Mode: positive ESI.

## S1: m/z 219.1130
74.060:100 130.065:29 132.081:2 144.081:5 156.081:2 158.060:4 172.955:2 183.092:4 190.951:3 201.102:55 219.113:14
Tentatively 2-(2-hydroxyethylamino)-1-(1H-indol-3-yl)ethanone, O=C(CNCCO)c1c[nH]c2ccccc12 (C12H14N2O2, [M+H]+). RT = 7.4 min.
Chance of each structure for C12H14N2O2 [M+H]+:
- 0.64 2-(2-hydroxyethylamino)-1-(1H-indol-3-yl)ethanone, O=C(CNCCO)c1c[nH]c2ccccc12
- 0.36 something else
Assigned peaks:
- 219.113 precursor
- 201.102 C12H13N2O+
- 144.081 C10H10N+
- 130.065 C9H8N+
- 74.060 C3H8NO+

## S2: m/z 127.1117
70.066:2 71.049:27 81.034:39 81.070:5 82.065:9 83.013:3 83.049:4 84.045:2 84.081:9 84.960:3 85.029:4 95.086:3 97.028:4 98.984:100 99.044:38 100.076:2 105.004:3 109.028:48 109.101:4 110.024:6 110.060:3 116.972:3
C8H15O+; most likely C8H14O as [M+H]+. No structure assigned. RT = 7.5 min

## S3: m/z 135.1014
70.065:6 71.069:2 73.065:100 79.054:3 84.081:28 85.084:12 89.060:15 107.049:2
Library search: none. No formula scored well. Neutral losses: C2H6O to 89.060. Small ions: 89.060 C4H9O2+, 84.081 C5H10N+, 73.065 C4H9O+, 70.065 C4H8N+. Often a marker: 89.060 (polyethylene glycol unit), 84.081 (lysine or pipecolate immonium); isomers are possible. RT = 7.5 min

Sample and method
Organism: Solanum lycopersicum
Acquired on: Q Exactive
Study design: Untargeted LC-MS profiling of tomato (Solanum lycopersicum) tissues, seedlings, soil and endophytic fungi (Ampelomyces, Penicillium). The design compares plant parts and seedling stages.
Time: 24h
Extract: methanol-water (1:1)
Method: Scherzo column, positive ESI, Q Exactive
Material: Seedling
Data set: Tomato Endophyte Positive Mode
MassIVE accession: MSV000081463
